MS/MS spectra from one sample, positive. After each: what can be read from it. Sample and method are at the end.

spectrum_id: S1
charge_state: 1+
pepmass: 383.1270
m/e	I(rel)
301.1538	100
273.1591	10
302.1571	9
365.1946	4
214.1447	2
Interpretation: Ranked ion formulas (unconfirmed): C17H23N2O6S+ 0.16. tR 3.7 min.

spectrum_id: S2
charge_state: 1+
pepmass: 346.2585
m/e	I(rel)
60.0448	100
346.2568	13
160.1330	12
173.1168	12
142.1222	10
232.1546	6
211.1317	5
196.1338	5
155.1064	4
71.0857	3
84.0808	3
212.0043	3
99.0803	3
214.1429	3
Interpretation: Ion C18H36NO5+, likely [M+H]+ of C18H35NO5; structure open. A better scan would help confirm this. tR 3.8 min.

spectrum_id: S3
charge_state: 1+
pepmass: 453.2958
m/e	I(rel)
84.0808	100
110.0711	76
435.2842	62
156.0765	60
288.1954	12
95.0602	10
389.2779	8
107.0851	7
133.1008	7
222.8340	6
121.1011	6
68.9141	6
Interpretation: Ion formula probably C24H41N2O6+. Another ion of the same compound would help confirm this. tR 3.8 min.

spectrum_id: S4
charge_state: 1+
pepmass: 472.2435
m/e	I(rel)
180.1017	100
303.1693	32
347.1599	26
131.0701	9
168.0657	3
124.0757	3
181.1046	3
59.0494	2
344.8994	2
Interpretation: Ion formula probably C25H34N3O6+. Another ion of the same compound would help confirm this. tR 3.8 min.

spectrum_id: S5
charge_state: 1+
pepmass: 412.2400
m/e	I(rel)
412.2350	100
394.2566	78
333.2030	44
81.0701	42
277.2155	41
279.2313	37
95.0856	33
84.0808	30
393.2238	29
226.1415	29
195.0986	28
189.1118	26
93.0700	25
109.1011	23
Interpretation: Fragments with one fitting formula: 95.0856 C7H11+, 84.0808 C5H10N+, 81.0701 C6H9+. Often a marker: 84.0808 (lysine or pipecolate immonium); isomers are possible. tR 3.8 min.

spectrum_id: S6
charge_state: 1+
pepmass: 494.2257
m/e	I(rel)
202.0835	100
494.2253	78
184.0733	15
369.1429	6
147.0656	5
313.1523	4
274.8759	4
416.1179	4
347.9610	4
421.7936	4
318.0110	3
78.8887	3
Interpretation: Ranked ion formulas (unconfirmed): C25H33N3NaO6+ 0.17. tR 3.8 min.

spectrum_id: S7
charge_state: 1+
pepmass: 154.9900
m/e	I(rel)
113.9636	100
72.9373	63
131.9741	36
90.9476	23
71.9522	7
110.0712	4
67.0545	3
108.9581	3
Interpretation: Reads as inorganic or metal-containing ion. tR 3.8 min.

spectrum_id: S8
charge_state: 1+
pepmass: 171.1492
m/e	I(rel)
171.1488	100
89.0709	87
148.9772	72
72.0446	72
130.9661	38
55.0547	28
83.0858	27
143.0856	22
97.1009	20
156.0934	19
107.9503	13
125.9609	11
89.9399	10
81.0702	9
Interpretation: Main product ions: 89.0709 C3H9N2O+, 83.0858 C6H11+, 72.0446 C3H6NO+, 55.0547 C4H7+. [M+H]+ of C9H18N2O; best candidate, uncertain: 3-Cyclohexyl-1,1-dimethylurea, CN(C)C(=O)NC1CCCCC1. tR 3.8 min.
Ranked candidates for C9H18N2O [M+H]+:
- 3-Cyclohexyl-1,1-dimethylurea, CN(C)C(=O)NC1CCCCC1, p=0.57
- none of these, p=0.43

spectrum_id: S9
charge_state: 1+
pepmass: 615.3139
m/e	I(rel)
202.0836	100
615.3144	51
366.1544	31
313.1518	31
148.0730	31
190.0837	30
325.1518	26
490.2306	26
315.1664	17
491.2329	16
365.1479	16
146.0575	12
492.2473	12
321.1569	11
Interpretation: [M+Na]+ of C33H44N4O6; best candidate, uncertain: Urobilinogen, CCC1=C(C)C(Cc2[nH]c(Cc3[nH]c(CC4NC(=O)C(C)=C4CC)c(C)c3CCC(=O)O)c(CCC(=O)O)c2C)NC1=O. Likely class: Tetrapyrroles and derivatives. tR 3.9 min.
Ranked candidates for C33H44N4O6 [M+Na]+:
- Urobilinogen, CCC1=C(C)C(Cc2[nH]c(Cc3[nH]c(CC4NC(=O)C(C)=C4CC)c(C)c3CCC(=O)O)c(CCC(=O)O)c2C)NC1=O, p=0.64
- CCC1=C(C)C(Cc2[nH]c(Cc3[nH]c(CC4NC(=O)C(CC)=C4C)c(C)c3CCC(=O)O)c(CCC(=O)O)c2C)NC1=O, p=0.04
- none of these, p=0.32

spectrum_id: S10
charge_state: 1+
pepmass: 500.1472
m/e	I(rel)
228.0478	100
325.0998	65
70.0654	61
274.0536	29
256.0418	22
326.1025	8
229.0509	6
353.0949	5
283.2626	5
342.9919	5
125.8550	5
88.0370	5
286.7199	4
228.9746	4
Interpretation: Fragments with one fitting formula: 70.0654 C4H8N+. Often a marker: 70.0654 (proline immonium); isomers are possible. Ranked ion formulas (unconfirmed): C24H26N3O7S+ 0.27. tR 3.9 min.

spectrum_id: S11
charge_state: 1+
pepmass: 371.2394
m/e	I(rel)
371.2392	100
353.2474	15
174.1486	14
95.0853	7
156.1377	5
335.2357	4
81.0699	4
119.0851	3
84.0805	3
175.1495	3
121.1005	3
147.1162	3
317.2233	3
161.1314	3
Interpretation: Fragments with one fitting formula: 174.1486 C9H20NO2+, 95.0853 C7H11+, 81.0699 C6H9+. tR 3.9 min.

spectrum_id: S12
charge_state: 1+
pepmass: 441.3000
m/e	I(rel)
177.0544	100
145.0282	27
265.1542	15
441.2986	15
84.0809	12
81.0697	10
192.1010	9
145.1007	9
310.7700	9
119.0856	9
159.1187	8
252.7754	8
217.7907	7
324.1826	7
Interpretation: Fragments with one fitting formula: 145.1007 C11H13+, 84.0809 C5H10N+, 81.0697 C6H9+. tR 3.9 min.

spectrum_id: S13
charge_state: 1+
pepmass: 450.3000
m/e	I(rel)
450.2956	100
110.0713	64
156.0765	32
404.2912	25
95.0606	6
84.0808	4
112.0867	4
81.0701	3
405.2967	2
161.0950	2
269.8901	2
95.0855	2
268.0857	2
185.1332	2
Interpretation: Fragments with one fitting formula: 156.0765 C6H10N3O2+, 110.0713 C5H8N3+, 95.0606 C5H7N2+. Often a marker: 110.0713 (histidine immonium); isomers are possible. tR 3.9 min.

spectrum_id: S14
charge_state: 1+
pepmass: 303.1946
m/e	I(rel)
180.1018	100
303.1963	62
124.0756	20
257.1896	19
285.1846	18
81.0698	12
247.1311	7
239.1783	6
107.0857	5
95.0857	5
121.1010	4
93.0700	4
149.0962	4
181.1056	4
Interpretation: Mass differences fit H2O to 285.1846, CH2O2 to 257.1896. The ion is C19H27O3+. A better scan would help confirm this. Some main peaks are unassigned, so the spectrum may be mixed. tR 3.9 min.

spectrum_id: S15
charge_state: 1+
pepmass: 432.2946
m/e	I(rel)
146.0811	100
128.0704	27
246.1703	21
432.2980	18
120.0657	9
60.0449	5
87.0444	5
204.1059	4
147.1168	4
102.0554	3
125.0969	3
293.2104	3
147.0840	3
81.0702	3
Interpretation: Ion formula probably C22H42NO7+. A better scan would help confirm this. tR 3.9 min.

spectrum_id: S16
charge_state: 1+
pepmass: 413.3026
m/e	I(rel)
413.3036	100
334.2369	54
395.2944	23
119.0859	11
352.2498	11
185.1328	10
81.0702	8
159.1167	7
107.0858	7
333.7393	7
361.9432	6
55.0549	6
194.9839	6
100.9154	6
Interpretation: Ion formula probably C27H41O3+. A better scan would help confirm this. tR 3.9 min.

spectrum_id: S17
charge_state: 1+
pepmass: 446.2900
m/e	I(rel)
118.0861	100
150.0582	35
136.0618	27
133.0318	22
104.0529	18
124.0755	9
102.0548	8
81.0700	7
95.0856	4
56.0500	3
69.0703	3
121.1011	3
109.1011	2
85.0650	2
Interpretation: Fragments with one fitting formula: 136.0618 C5H6N5+, 124.0755 C7H10NO+, 118.0861 C5H12NO2+. Often a marker: 136.0618 (protonated adenine); isomers are possible. tR 4.0 min.

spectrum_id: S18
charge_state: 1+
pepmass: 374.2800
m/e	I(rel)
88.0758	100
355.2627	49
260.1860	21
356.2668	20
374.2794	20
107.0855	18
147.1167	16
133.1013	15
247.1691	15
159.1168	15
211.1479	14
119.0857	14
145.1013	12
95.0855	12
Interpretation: Fragments with one fitting formula: 147.1167 C11H15+, 107.0855 C8H11+, 88.0758 C4H10NO+. Ranked ion formulas (unconfirmed): C22H36N3O2+ 0.86. The first would be C22H35N3O2 as [M+H]+. tR 4.0 min.

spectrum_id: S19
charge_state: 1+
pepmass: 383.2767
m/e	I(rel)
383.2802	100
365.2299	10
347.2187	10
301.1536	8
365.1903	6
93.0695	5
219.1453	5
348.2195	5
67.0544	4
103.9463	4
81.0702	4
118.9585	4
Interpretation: Ion formula probably C22H39O5+. Another ion of the same compound would help confirm this. tR 4.0 min.

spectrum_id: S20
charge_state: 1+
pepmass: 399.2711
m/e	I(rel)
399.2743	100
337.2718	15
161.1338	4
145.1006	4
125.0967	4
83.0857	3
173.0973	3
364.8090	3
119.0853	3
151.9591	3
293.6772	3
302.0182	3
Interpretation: Fragments with one fitting formula: 145.1006 C11H13+, 119.0853 C9H11+, 83.0857 C6H11+. tR 4.0 min.

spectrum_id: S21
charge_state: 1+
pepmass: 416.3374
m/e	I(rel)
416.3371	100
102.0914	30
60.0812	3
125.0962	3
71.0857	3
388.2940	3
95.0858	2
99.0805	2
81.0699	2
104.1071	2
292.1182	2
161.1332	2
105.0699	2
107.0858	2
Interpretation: Ion formula probably C23H46NO5+. tR 4.0 min.

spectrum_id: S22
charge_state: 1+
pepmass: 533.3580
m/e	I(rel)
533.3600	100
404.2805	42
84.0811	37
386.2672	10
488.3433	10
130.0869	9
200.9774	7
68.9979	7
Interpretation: Ion formula probably C30H49N2O6+. tR 4.0 min.

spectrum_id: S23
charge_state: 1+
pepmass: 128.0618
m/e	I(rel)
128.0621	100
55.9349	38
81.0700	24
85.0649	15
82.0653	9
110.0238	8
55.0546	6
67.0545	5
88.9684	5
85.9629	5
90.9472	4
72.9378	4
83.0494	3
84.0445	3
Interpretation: Reads as inorganic or metal-containing ion. A better scan would help confirm this. tR 4.1 min.

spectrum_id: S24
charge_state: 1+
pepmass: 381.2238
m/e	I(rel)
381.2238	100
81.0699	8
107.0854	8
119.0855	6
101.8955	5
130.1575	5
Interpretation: Ion formula probably C19H34NaO6+. Another ion of the same compound would help confirm this. tR 4.1 min.

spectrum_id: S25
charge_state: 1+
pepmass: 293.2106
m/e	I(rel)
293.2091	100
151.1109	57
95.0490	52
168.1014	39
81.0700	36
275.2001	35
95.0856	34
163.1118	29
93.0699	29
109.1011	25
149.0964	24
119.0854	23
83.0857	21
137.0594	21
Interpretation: Mass differences fit H2O to 275.2001. Fragments with one fitting formula: 95.0856 C7H11+, 95.0490 C6H7O+, 81.0700 C6H9+. tR 4.1 min.

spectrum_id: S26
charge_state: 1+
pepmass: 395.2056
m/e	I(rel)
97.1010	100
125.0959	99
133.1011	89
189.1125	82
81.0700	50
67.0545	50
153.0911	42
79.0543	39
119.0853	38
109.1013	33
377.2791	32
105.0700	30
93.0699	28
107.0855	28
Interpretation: Fragments with one fitting formula: 133.1011 C10H13+, 125.0959 C8H13O+, 97.1010 C7H13+. tR 4.1 min.

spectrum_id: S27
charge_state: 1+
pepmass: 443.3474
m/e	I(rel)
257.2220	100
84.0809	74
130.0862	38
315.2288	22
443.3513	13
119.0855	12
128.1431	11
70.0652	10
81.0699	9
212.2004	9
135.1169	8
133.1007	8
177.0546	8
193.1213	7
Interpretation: Ion C24H47N2O5+, likely [M+H]+ of C24H46N2O5; structure open. Likely class: Carboxylic acids and derivatives. A better scan would help confirm this. tR 4.1 min.

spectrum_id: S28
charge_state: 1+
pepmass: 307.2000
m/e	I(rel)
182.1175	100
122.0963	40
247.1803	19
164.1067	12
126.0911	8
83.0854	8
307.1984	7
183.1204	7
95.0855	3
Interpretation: Mass differences fit C2H4O2 to 247.1803. Ion formula probably C17H27N2O3+. tR 4.1 min.

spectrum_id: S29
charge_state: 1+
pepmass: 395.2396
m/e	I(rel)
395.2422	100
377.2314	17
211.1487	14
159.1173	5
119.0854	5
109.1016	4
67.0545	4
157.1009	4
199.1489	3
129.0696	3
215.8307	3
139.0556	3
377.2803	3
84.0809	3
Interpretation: Fragments with one fitting formula: 159.1173 C12H15+, 119.0854 C9H11+, 109.1016 C8H13+. tR 4.1 min.

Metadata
Source: Mus musculus
Mass spectrometer: Q Exactive
Sleep: sleep deprivation
Strain: C57BL/6N
Extract: methanol-water (1:1)
Time: post stress
Method: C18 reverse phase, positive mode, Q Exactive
Latitude and longitude as deposited: 42.06 N, 87.67 W
Treatment: BBS (control)
Material: stool
Dataset: ONR Primary - Stool
Tags: sleep, GNPS, ONR, Stool, Metabolomics
MassIVE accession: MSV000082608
